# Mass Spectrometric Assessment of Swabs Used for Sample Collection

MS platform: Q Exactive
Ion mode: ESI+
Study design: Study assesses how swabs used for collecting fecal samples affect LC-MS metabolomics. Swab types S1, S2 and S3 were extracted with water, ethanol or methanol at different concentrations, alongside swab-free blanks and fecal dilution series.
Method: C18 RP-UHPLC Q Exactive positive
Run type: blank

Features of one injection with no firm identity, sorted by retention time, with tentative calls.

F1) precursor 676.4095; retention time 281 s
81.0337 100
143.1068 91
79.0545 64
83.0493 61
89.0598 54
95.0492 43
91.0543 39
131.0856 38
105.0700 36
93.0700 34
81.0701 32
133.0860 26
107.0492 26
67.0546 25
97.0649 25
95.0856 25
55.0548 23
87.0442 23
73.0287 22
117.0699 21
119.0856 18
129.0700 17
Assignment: By mass alone: 143.1068 C8H15O2+, 131.0856 C10H11+, 129.0700 C10H9+, 119.0856 C9H11+, 117.0699 C9H9+, 107.0492 C7H7O+, 105.0700 C8H9+, 97.0649 C6H9O+, 95.0856 C7H11+, 95.0492 C6H7O+, 93.0700 C7H9+, 91.0543 C7H7+, 89.0598 C4H9O2+, 87.0442 C4H7O2+, 83.0493 C5H7O+, 81.0701 C6H9+, 81.0337 C5H5O+, 79.0545 C6H7+, 73.0287 C3H5O2+, 67.0546 C5H7+, 55.0548 C4H7+. Often a marker: 91.0543 (benzyl or tropylium), 89.0598 (polyethylene glycol unit); isomers are possible.

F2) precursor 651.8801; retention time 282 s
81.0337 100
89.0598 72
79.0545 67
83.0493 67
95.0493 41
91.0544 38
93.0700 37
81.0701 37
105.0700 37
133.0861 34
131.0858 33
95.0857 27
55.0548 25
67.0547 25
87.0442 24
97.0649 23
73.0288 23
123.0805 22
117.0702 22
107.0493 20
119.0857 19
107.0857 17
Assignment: By mass alone: 131.0858 C10H11+, 123.0805 C8H11O+, 119.0857 C9H11+, 117.0702 C9H9+, 107.0857 C8H11+, 107.0493 C7H7O+, 105.0700 C8H9+, 97.0649 C6H9O+, 95.0857 C7H11+, 95.0493 C6H7O+, 93.0700 C7H9+, 91.0544 C7H7+, 89.0598 C4H9O2+, 87.0442 C4H7O2+, 83.0493 C5H7O+, 81.0701 C6H9+, 81.0337 C5H5O+, 79.0545 C6H7+, 73.0288 C3H5O2+, 67.0547 C5H7+, 55.0548 C4H7+. Often a marker: 91.0544 (benzyl or tropylium), 89.0598 (polyethylene glycol unit); isomers are possible.

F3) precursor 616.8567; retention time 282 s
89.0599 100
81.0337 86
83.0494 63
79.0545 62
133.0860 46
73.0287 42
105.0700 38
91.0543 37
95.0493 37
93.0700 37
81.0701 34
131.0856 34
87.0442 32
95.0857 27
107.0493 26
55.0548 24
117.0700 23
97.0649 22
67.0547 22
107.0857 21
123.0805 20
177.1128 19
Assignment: By mass alone: 131.0856 C10H11+, 123.0805 C8H11O+, 117.0700 C9H9+, 107.0857 C8H11+, 107.0493 C7H7O+, 105.0700 C8H9+, 97.0649 C6H9O+, 95.0857 C7H11+, 95.0493 C6H7O+, 93.0700 C7H9+, 91.0543 C7H7+, 89.0599 C4H9O2+, 87.0442 C4H7O2+, 83.0494 C5H7O+, 81.0701 C6H9+, 81.0337 C5H5O+, 79.0545 C6H7+, 73.0287 C3H5O2+, 67.0547 C5H7+, 55.0548 C4H7+. Often a marker: 91.0543 (benzyl or tropylium), 89.0599 (polyethylene glycol unit); isomers are possible.
